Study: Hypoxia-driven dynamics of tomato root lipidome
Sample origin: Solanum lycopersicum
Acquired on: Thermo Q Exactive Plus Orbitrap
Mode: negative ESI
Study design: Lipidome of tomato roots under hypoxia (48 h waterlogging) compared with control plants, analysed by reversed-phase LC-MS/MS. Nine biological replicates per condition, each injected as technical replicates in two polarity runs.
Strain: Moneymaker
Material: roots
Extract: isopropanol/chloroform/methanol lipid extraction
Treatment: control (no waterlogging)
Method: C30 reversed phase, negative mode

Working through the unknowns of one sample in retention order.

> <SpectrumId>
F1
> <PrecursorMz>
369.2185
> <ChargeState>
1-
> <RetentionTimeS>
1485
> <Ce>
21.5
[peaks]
63.0704 (91)
70.1008 (470)
131.0558 (101)
168.9876 (128)
181.9733 (88)
207.1025 (90) "C12H15O3- loss of C10H14N2"
233.1662 (651) "C14H21N2O- loss of C8H8O2"
295.1817 (999) "C19H23N2O- loss of C3H6O2"
328.7204 (85)
$$$$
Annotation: The ion is C22H29N2O3-. This scan alone may not settle the call. Estimated probability 0.91.

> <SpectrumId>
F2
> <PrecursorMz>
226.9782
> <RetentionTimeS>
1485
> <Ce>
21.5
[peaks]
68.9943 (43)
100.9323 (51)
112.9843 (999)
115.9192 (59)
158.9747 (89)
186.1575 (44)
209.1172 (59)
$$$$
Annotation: Likely inorganic or metal-containing ion. This scan alone may not settle the call. Estimated probability 0.78.

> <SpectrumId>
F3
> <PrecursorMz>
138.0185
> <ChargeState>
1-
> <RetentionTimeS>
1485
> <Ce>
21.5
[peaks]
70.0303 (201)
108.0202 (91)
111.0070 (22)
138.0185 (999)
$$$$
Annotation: Likely inorganic or metal-containing ion. This scan alone may not settle the call. Estimated probability 0.78.

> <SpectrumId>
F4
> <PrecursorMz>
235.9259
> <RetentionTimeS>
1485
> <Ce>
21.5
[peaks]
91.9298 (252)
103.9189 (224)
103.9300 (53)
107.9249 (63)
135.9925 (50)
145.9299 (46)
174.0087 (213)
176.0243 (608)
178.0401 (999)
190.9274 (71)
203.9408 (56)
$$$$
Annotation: Likely inorganic or metal-containing ion. This scan alone may not settle the call. Estimated probability 0.78.

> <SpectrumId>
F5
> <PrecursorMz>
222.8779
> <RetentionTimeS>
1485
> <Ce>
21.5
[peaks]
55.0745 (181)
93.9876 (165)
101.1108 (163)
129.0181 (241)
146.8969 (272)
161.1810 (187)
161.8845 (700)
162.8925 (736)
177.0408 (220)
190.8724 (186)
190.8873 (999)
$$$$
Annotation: Likely inorganic or metal-containing ion. Estimated probability 0.80.

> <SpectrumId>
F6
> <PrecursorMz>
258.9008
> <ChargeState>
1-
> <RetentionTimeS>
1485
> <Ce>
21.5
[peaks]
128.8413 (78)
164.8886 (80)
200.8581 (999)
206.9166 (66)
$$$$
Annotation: Likely inorganic or metal-containing ion. Estimated probability 0.65.

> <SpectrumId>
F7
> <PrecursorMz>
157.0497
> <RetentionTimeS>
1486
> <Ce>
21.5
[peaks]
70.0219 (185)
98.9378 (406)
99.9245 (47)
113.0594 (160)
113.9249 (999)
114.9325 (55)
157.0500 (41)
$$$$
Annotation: Likely inorganic or metal-containing ion. Estimated probability 0.80. The spectrum may be mixed.

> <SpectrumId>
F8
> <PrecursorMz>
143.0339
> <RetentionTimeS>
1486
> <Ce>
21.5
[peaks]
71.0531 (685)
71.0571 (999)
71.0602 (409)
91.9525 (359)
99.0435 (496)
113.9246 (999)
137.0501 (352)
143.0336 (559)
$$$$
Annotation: Likely inorganic or metal-containing ion. This scan alone may not settle the call. Estimated probability 0.78. The spectrum may be mixed.
